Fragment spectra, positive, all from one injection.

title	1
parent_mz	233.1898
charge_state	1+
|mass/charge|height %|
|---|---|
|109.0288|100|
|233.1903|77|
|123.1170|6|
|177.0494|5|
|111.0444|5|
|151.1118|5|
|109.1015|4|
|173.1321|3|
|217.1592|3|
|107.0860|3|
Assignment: Composition C16H25O+; not identified further. Retention 627 s.

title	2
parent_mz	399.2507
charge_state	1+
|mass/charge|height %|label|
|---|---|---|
|199.0731|100|C6H16O5P+|
|228.1959|70||
|130.0865|56||
|299.1618|33|C12H28O6P+ (piece *OP(=O)(OCCOCCCC)OCCOCCCC)|
|83.0862|25|C6H11+|
|101.0966|23|C6H13O+ (piece *CCOCCCC)|
|98.9847|17|H4O4P+|
|143.0105|15|C2H8O5P+|
|399.2565|11|precursor|
|125.0001|6|C2H6O4P+|
|116.0710|4||
|358.1504|3||
|95.0859|3||
|225.0893|3||
Assignment: [M+H]+ of C18H39O7P, probably Tri(butoxyethyl)phosphate, CCCCOCCOP(=O)(OCCOCCCC)OCCOCCCC. A better scan would help confirm this. Retention 629 s.
Chance of each structure for C18H39O7P [M+H]+: Tri(butoxyethyl)phosphate, CCCCOCCOP(=O)(OCCOCCCC)OCCOCCCC (73%); tris(6-hydroxyhexyl) phosphate, O=P(OCCCCCCO)(OCCCCCCO)OCCCCCCO (8%); not listed (19%)

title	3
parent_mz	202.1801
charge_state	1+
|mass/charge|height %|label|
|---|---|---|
|202.1802|100|precursor|
|142.1591|45|C9H20N+ (C2H4O2 lost)|
|90.0555|29|C3H8NO2+|
Assignment: C11H24NO2+; most likely C11H23NO2 as [M+H]+. No structure assigned. Retention 630 s.

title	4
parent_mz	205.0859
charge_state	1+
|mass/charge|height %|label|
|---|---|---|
|149.0234|100|C8H5O3+ (C4H8 lost)|
|113.9640|42||
|121.1015|13|C9H13+ (C3O3 lost)|
|131.9744|12||
|145.1013|11||
|95.0863|9||
|107.0861|8|C8H11+ (C4H2O3 lost)|
|159.1172|8||
|187.1489|7||
|119.0860|7|C9H11+ (C3H2O3 lost)|
|121.0651|7|C8H9O+ (C4H4O2 lost)|
|81.0706|7|C6H9+|
|149.1326|6||
|149.0960|6|C10H13O+ (C2O2 lost)|
|109.1018|6||
|93.0704|6|C7H9+|
|135.1168|5||
|135.0806|5|C9H11O+ (C3H2O2 lost)|
|163.1115|5||
|105.0703|5|C8H9+|
|123.1173|5||
|154.9909|5||
Assignment: Tentatively Monobutyl phthalate, CCCCOC(=O)c1ccccc1C(=O)O (C12H14O4, [M+H-H2O]+). Retention 630 s.
Chance of each structure for C12H14O4 [M+H-H2O]+: Monobutyl phthalate, CCCCOC(=O)c1ccccc1C(=O)O (70%); not listed (30%)

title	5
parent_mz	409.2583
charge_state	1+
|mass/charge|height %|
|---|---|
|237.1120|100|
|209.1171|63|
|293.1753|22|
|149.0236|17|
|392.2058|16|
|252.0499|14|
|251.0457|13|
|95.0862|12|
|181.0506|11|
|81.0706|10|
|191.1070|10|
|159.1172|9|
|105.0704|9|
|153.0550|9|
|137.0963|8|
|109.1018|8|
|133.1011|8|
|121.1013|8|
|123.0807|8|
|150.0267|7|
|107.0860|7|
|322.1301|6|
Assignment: C23H37O6+; most likely C23H36O6 as [M+H]+. No structure assigned. Retention 631 s.

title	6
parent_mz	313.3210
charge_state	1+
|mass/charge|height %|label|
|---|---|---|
|313.3213|100|precursor|
|172.1696|66|C10H22NO+|
|91.0548|55|C7H7+|
|142.1591|49|C9H20N+|
|149.0234|27||
|239.1441|5||
|95.0862|3|C7H11+|
|109.1017|2||
|133.1012|2||
|105.0704|2||
|123.1170|2||
|295.1686|2||
|253.1588|2||
|121.1012|2||
Assignment: C19H41N2O+; most likely C19H40N2O as [M+H]+. No structure assigned. Retention 631 s.
Chance of each structure for C19H40N2O [M+H]+: CCCCCCCCNCCC(=O)NCCCCCCCC (in silico) (15%); not listed (85%)

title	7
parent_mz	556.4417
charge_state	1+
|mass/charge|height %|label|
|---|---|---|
|89.0603|100|C4H9O2+|
|133.0861|71|C6H13O3+|
|371.2277|33|C16H35O9+|
|177.1122|20|C8H17O4+|
|173.1538|15|C10H21O2+|
|115.1122|9|C7H15O+|
|117.0914|6|C6H13O2+|
|87.0447|5|C4H7O2+|
|283.1761|4||
|327.2014|3||
Assignment: [M+NH4]+ of C28H58O9; probably Octaethylene glycol monododecyl ether, CCCCCCCCCCCCOCCOCCOCCOCCOCCOCCOCCOCCO or a near isomer. Retention 632 s.
Chance of each structure for C28H58O9 [M+NH4]+: Octaethylene glycol monododecyl ether, CCCCCCCCCCCCOCCOCCOCCOCCOCCOCCOCCOCCO (73%); not listed (27%)

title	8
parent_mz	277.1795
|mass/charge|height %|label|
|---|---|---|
|235.1693|100|C15H23O2+ (C2H2O lost)|
|277.1808|89|precursor|
|179.1066|13|C11H15O2+ (C6H10O lost)|
|221.1169|8||
|161.0960|6|C11H13O+|
|259.2053|3||
|165.0537|3||
Assignment: Composition C17H25O3+; not identified further. A better scan would help confirm this. Retention 633 s.

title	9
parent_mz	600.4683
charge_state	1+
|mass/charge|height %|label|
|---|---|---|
|89.0603|100|C4H9O2+|
|133.0860|82|C6H13O3+|
|415.2539|28|C18H39O10+|
|177.1124|23|C8H17O4+|
|87.0447|6|C4H7O2+|
|221.1367|5||
|283.1749|3||
Assignment: [M+NH4]+ of C30H62O10; probably Polidocanol, CCCCCCCCCCCCOCCOCCOCCOCCOCCOCCOCCOCCOCCO or a near isomer. Retention 633 s.
Chance of each structure for C30H62O10 [M+NH4]+: Polidocanol, CCCCCCCCCCCCOCCOCCOCCOCCOCCOCCOCCOCCOCCO (85%); not listed (15%)

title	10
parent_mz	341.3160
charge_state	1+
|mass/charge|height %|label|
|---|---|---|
|313.3213|100||
|212.1645|87|C12H22NO2+|
|172.1696|44|C10H22NO+|
|170.1539|40|C10H20NO+|
|142.1591|36|C9H20N+|
|341.3159|12|precursor|
|184.1699|5|C11H22NO+|
Assignment: C20H41N2O2+; most likely C20H40N2O2 as [M+H]+. No structure assigned. Retention 634 s.

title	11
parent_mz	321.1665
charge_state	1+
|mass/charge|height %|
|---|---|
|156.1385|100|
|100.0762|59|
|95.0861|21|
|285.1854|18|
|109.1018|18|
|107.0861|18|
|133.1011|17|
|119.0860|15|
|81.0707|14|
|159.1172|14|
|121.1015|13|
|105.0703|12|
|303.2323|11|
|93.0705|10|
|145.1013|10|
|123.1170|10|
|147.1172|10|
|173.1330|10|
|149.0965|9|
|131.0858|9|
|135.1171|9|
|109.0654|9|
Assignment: Low-mass fragments fit 159.1172 C12H15+, 156.1385 C9H18NO+, 149.0965 C10H13O+, 147.1172 C11H15+, 145.1013 C11H13+, 135.1171 C10H15+, 133.1011 C10H13+, 131.0858 C10H11+, 123.1170 C9H15+, 121.1015 C9H13+, 119.0860 C9H11+, 109.1018 C8H13+, 109.0654 C7H9O+, 107.0861 C8H11+, 105.0703 C8H9+, 100.0762 C5H10NO+, 95.0861 C7H11+, 93.0705 C7H9+, 81.0707 C6H9+. No formula scored well. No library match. Retention 634 s.

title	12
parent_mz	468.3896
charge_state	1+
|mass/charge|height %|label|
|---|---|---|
|89.0603|100||
|133.0860|67||
|283.1751|65|C12H27O7+|
|177.1122|18||
|195.1227|5|C8H19O5+|
|239.1487|5||
Assignment: C24H54NO7+; most likely C24H50O7 as [M+NH4]+. No structure assigned. Class: Organooxygen compounds. Retention 636 s.
Chance of each structure for C24H50O7 [M+NH4]+: Hexaethylene glycol monododecyl ether, CCCCCCCCCCCCOCCOCCOCCOCCOCCOCCO (38%); CCCCCCCCCCC(C)OCCOCCOCCOCCOCCOCCO (in silico) (5%); not listed (57%)

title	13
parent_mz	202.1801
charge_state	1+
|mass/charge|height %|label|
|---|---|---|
|202.1802|100|precursor|
|142.1591|43|C9H20N+ (C2H4O2 lost)|
|90.0555|27|C3H8NO2+|
Assignment: C11H24NO2+; most likely C11H23NO2 as [M+H]+. No structure assigned. Retention 636 s.

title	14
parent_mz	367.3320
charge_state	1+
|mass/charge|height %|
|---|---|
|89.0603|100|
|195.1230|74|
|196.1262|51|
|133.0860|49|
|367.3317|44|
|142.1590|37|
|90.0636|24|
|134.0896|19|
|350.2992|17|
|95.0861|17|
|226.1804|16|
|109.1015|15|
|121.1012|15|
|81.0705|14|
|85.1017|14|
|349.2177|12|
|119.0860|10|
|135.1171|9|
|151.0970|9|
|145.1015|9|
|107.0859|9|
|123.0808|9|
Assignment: Composition C22H43N2O2+; not identified further. This ion alone may not settle the call. Retention 636 s.

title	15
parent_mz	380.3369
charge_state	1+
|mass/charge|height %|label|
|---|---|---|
|195.1228|100|C8H19O5+|
|89.0603|70||
|133.0861|41||
|177.1123|8||
|151.0965|7|C6H15O4+|
|107.0707|6|C4H11O3+|
|85.1018|4||
Assignment: [M+NH4]+ of C20H42O5; a weak lead is 3,6,9,12-Tetraoxatetracosan-1-ol, CCCCCCCCCCCCOCCOCCOCCOCCO or something close to it. Class: Organooxygen compounds. Retention 637 s.
Chance of each structure for C20H42O5 [M+NH4]+: 3,6,9,12-Tetraoxatetracosan-1-ol, CCCCCCCCCCCCOCCOCCOCCOCCO (69%); 2-[2-[2-(2-dodecan-2-yloxyethoxy)ethoxy]ethoxy]ethanol, CCCCCCCCCCC(C)OCCOCCOCCOCCO (9%); 2-[2-[2-(2-dodecan-3-yloxyethoxy)ethoxy]ethoxy]ethanol, CCCCCCCCCC(CC)OCCOCCOCCOCCO (6%); not listed (16%)

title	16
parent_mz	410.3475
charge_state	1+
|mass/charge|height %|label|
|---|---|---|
|89.0602|100||
|133.0860|53||
|393.3210|25||
|239.1488|20|C10H23O6+|
|85.1018|19|C6H13+|
|177.1122|9||
|243.2318|5||
|151.0966|4||
|97.1017|4||
Assignment: [M+NH4]+ of C21H44O6; a weak lead is 2-[2-[2-[2-(2-undecoxyethoxy)ethoxy]ethoxy]ethoxy]ethanol, CCCCCCCCCCCOCCOCCOCCOCCOCCO or something close to it. Retention 637 s.
Chance of each structure for C21H44O6 [M+NH4]+: 2-[2-[2-[2-(2-undecoxyethoxy)ethoxy]ethoxy]ethoxy]ethanol, CCCCCCCCCCCOCCOCCOCCOCCOCCO (66%); CC(C)CCCCCCCCOCCOCCOCCOCCOCCO (5%); not listed (29%)

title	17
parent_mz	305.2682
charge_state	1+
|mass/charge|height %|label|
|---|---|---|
|89.0603|100||
|151.0965|30|C6H15O4+|
|85.1018|20|C6H13+|
|133.0860|19||
|107.0707|5|C4H11O3+|
Assignment: [M+H]+ of C17H36O4; probably 2-[2-(2-undecoxyethoxy)ethoxy]ethanol, CCCCCCCCCCCOCCOCCOCCO or a near isomer. Class: Organooxygen compounds. Retention 638 s.
Chance of each structure for C17H36O4 [M+H]+: 2-[2-(2-undecoxyethoxy)ethoxy]ethanol, CCCCCCCCCCCOCCOCCOCCO (71%); 2-[2-[2-(8-methyldecoxy)ethoxy]ethoxy]ethanol, CCC(C)CCCCCCCOCCOCCOCCO (3%); not listed (26%)

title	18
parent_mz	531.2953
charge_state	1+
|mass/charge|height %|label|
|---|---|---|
|207.1016|100|C12H15O3+ (piece *CCOC(=O)CCc1ccc(O)c(C)c1)|
|177.1274|94|C12H17O+ (piece *Cc1cc(C)c(O)c(C(C)(C)C)c1)|
|121.0650|94|C8H9O+ (piece *Cc1ccc(O)c(C)c1)|
|87.0446|83|C4H7O2+|
|263.1641|27|C16H23O3+ (piece *CCOC(=O)CCc1cc(C)c(O)c(C(C)(C)C)c1)|
|163.0755|7|C10H11O2+ (piece *C(=O)CCc1ccc(O)c(C)c1)|
|219.1378|4||
|133.1012|4||
|261.0754|4||
|161.0958|4||
|121.1016|3||
|89.0601|3||
|159.1166|3||
Assignment: [M+H]+ of C30H42O8, probably Cc1cc(CCC(=O)OCCOCCOCCOC(=O)CCc2cc(C)c(O)c(C(C)(C)C)c2)ccc1O. Retention 638 s.
Chance of each structure for C30H42O8 [M+H]+: Cc1cc(CCC(=O)OCCOCCOCCOC(=O)CCc2cc(C)c(O)c(C(C)(C)C)c2)ccc1O (71%); not listed (29%)

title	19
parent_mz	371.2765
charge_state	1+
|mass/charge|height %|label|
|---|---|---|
|371.2771|100|precursor|
|142.1591|17||
|121.0652|14|C8H9O+|
|228.1314|10||
|143.1625|9||
|165.0910|7||
|227.1268|7|C10H20NaO4+|
|89.0602|6||
|95.0862|5|C7H11+|
|81.0705|5|C6H9+|
|122.0683|5||
|93.0704|4|C7H9+|
|109.1016|4|C8H13+|
|166.0947|4||
|121.1014|4|C9H13+|
|107.0861|4|C8H11+|
|123.1172|3|C9H15+|
|85.1019|3|C6H13+|
|133.0863|3||
|294.0538|3||
|83.0860|3|C6H11+|
|119.0859|3|C9H11+|
Assignment: Composition C19H40NaO5+; not identified further. This ion alone may not settle the call. Retention 639 s.

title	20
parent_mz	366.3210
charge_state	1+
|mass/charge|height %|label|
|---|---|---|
|89.0603|100||
|195.1228|49|C8H19O5+|
|133.0861|45||
|349.2953|41|C19H41O5+ (NH3 lost)|
|85.1018|17|C6H13+|
|177.1123|10||
|107.0707|8|C4H11O3+|
|151.0963|8|C6H15O4+|
|109.1017|4||
|201.1646|4||
|145.1014|3||
|243.2326|3||
|113.0599|3||
Assignment: [M+NH4]+ of C19H40O5; a weak lead is 2-[2-[2-(2-undecoxyethoxy)ethoxy]ethoxy]ethanol, CCCCCCCCCCCOCCOCCOCCOCCO or something close to it. Retention 639 s.
Chance of each structure for C19H40O5 [M+NH4]+: 2-[2-[2-(2-undecoxyethoxy)ethoxy]ethoxy]ethanol, CCCCCCCCCCCOCCOCCOCCOCCO (27%); not listed (73%)

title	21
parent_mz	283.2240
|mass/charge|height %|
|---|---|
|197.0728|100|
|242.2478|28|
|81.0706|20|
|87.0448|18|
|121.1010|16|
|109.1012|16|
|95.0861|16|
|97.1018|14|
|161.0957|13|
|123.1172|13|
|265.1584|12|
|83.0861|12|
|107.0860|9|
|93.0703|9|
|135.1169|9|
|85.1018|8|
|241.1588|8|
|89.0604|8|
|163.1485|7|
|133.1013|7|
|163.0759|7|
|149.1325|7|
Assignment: Best ion formula, uncertain: C17H31O3+. Retention 639 s.

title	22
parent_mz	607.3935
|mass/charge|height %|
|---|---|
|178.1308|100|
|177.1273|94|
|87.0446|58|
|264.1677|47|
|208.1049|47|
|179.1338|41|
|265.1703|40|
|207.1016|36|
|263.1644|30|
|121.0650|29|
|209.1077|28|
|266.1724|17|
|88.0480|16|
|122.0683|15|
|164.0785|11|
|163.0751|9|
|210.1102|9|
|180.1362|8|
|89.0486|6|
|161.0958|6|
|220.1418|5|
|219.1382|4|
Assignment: Low-mass fragments fit 121.0650 C8H9O+, 87.0446 C4H7O2+. No formula scored well. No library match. Retention 640 s.

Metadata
Source given for the study: environmental samples
Instrument: Q Exactive
Preparation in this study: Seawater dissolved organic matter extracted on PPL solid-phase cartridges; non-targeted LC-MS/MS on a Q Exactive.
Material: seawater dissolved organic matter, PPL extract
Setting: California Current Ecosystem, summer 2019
Extract: PPL solid-phase extraction
Study: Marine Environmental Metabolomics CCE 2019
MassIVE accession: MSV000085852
